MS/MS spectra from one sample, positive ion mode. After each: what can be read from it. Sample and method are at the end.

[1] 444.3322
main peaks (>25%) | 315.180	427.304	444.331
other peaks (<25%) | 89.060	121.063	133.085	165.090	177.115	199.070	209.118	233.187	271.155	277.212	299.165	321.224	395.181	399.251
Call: [M+NH4]+ of C24H42O6, probably CC(C)(C)CC(C)(C)c1ccc(OCCOCCOCCOCCOCCO)cc1. Likely class: Benzene and substituted derivatives. tR 1.2 min.
Structure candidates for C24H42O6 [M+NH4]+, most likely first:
  77% CC(C)(C)CC(C)(C)c1ccc(OCCOCCOCCOCCOCCO)cc1
  23% not listed
Peak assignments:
  m/z 165.090 C10H13O2+
  m/z 209.118 C12H17O3+
  m/z 315.180 C16H27O6+
  m/z 427.304 C24H43O6+ (NH3 lost)
  m/z 444.331 precursor

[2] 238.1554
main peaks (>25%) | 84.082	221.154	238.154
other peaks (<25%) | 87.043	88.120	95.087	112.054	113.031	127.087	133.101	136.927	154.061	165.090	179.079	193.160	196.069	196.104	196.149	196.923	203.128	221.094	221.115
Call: Low-mass fragments fit 87.043 C4H7O2+, 84.082 C5H10N+. Often a marker: 84.082 (lysine or pipecolate immonium); isomers are possible. No confident formula. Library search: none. tR 1.2 min.

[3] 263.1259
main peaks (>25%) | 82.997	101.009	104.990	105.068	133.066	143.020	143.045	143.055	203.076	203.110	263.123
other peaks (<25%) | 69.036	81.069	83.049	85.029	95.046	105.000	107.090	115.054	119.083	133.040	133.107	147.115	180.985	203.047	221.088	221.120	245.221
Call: Low-mass fragments fit 115.054 C9H7+, 85.029 C4H5O2+. No confident formula. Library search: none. tR 1.2 min.

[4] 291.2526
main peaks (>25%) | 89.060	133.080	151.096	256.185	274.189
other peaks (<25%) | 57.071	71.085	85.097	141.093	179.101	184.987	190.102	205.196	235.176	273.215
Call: Low-mass fragments fit 89.060 C4H9O2+, 71.085 C5H11+, 57.071 C4H9+. Often a marker: 89.060 (polyethylene glycol unit); isomers are possible. No confident formula. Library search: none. tR 1.2 min.

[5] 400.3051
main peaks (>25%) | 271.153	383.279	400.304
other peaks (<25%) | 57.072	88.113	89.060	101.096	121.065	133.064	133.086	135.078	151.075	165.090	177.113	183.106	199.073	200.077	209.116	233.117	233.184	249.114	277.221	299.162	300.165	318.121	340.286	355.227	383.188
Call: [M+NH4]+ of C22H38O5; best candidate, uncertain: Triton X-45(n=4), CC(C)(C)CC(C)(C)c1ccc(OCCOCCOCCOCCO)cc1. Likely class: Benzene and substituted derivatives. tR 1.2 min.
Structure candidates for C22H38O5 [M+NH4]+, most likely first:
  66% Triton X-45(n=4), CC(C)(C)CC(C)(C)c1ccc(OCCOCCOCCOCCO)cc1
  3% CCCCCC(C)(C)c1ccc(OCCOCCOCCOCCO)cc1
  31% not listed
Peak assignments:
  m/z 121.065 C8H9O+
  m/z 133.064 C9H9O+
  m/z 165.090 C10H13O2+
  m/z 209.116 C12H17O3+
  m/z 271.153 C14H23O5+
  m/z 383.279 C22H39O5+ (NH3 lost)
  m/z 400.304 precursor

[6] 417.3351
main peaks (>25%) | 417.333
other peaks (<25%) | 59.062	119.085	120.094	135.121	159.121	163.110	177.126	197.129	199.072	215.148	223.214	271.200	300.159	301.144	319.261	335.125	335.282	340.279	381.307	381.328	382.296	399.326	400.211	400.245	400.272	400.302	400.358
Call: Tentative composition C27H45O3+. tR 1.2 min.

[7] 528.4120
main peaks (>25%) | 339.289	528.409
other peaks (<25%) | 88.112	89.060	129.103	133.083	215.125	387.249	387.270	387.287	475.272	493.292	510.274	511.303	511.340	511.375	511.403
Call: Tentative composition C26H58NO9+. This scan alone may not settle the call. Some main peaks are unassigned, so the spectrum may be mixed. tR 1.2 min.

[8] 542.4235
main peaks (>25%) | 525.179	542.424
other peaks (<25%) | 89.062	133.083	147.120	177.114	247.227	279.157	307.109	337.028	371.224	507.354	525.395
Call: Tentative composition C27H60NO9+. tR 1.2 min.

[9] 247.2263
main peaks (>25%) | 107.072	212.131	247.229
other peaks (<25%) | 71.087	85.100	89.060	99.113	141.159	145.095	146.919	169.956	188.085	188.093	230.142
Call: Tentative composition C14H31O3+. tR 1.2 min.

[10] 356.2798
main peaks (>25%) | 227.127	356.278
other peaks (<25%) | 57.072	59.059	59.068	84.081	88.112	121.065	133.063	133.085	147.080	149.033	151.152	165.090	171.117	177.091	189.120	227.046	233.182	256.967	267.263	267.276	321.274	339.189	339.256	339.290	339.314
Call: [M+NH4]+ of C20H34O4, probably CC(C)(C)CC(C)(C)c1ccc(OCCOCCOCCO)cc1. tR 1.2 min.
Structure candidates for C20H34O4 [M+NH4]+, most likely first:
  73% CC(C)(C)CC(C)(C)c1ccc(OCCOCCOCCO)cc1
  27% not listed
Peak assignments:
  m/z 121.065 C8H9O+
  m/z 147.080 C10H11O+
  m/z 165.090 C10H13O2+
  m/z 171.117 C13H15+
  m/z 227.127 C12H19O4+
  m/z 356.278 precursor

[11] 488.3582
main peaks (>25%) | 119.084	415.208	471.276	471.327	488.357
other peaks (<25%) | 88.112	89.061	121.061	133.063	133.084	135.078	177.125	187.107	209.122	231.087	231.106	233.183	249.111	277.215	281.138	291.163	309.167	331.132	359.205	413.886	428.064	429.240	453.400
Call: The ion is C26H50NO7+. This scan alone may not settle the call. tR 1.3 min.

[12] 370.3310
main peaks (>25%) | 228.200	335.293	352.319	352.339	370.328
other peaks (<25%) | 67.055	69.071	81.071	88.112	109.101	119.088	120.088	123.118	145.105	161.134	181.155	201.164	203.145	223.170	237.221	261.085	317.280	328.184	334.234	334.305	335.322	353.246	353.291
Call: Precursor loses H2O to 352.319, H2O + NH3 to 335.293. Formula candidates: C22H44NO3+, score 0.83. The first would be C22H43NO3 as [M+H]+. If C22H44NO3+: main product ions: 352.319 C22H42NO2+, 335.293 C22H39O2+, 237.221 C16H29O+, 201.164 C15H21+, 161.134 C12H17+, 109.101 C8H13+, 88.112 C5H14N+, 67.055 C5H7+. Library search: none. tR 1.3 min.

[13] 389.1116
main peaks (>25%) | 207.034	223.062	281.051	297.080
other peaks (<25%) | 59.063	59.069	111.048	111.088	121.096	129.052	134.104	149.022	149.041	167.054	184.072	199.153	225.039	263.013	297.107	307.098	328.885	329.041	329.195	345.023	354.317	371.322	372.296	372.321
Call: Likely siloxane background ion. tR 1.3 min.

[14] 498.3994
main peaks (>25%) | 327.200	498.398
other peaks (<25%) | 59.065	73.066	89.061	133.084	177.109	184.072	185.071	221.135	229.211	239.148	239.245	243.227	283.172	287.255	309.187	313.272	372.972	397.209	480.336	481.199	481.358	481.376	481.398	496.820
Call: [M+NH4]+ of C25H52O8; a weak lead is CCCCCCCCCCCOCCOCCOCCOCCOCCOCCOCCO or something close to it. Likely class: Organooxygen compounds. This scan alone may not settle the call. tR 1.3 min.
Structure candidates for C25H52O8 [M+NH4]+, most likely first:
  50% CCCCCCCCCCCOCCOCCOCCOCCOCCOCCOCCO
  50% not listed
Peak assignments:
  m/z 327.200 C14H31O8+
  m/z 481.376 C25H53O8+ (NH3 lost)
  m/z 498.398 precursor

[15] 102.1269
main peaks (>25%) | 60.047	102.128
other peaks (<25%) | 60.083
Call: Tentative composition C6H16N+. tR 1.4 min.

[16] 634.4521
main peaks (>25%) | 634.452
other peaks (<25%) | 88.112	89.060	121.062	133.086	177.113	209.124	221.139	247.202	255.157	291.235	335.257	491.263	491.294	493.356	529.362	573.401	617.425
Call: [M+NH4]+ of C33H60O10; best candidate, uncertain: Nonoxynol-9, CCCCCCCCCc1ccc(OCCOCCOCCOCCOCCOCCOCCOCCOCCO)cc1. Likely class: Phenol ethers. tR 1.4 min.
Structure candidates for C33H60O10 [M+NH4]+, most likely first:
  55% Nonoxynol-9, CCCCCCCCCc1ccc(OCCOCCOCCOCCOCCOCCOCCOCCOCCO)cc1
  7% CCC(C)CCC(CC)c1ccc(OCCOCCOCCOCCOCCOCCOCCOCCOCCO)cc1
  6% CCC(C)CC(C)(CC)c1ccc(OCCOCCOCCOCCOCCOCCOCCOCCOCCO)cc1
  4% CCCCCCC(C)(C)c1ccc(OCCOCCOCCOCCOCCOCCOCCOCCOCCO)cc1
  28% not listed
Peak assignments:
  m/z 133.086 C6H13O3+
  m/z 177.113 C8H17O4+
  m/z 221.139 C10H21O5+
  m/z 335.257 C21H35O3+
  m/z 617.425 C33H61O10+ (NH3 lost)
  m/z 634.452 precursor

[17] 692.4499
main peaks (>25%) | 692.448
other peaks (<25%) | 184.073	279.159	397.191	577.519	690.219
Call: Tentative composition C35H67NO10P+. tR 1.4 min.
Peak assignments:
  m/z 184.073 C5H15NO4P+
  m/z 279.159 C16H23O4+
  m/z 692.448 precursor

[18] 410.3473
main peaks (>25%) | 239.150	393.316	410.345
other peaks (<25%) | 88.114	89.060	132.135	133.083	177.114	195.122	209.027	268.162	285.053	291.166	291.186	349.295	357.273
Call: The ion is C21H48NO6+. This scan alone may not settle the call. tR 1.4 min.

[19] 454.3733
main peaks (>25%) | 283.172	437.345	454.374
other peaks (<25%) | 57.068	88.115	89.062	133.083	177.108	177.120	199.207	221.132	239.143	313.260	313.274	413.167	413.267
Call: Tentative composition C23H52NO7+. This scan alone may not settle the call. tR 1.4 min.

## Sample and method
Method: positive mode QTOF lipidomics
Run type: pooled QC
Study: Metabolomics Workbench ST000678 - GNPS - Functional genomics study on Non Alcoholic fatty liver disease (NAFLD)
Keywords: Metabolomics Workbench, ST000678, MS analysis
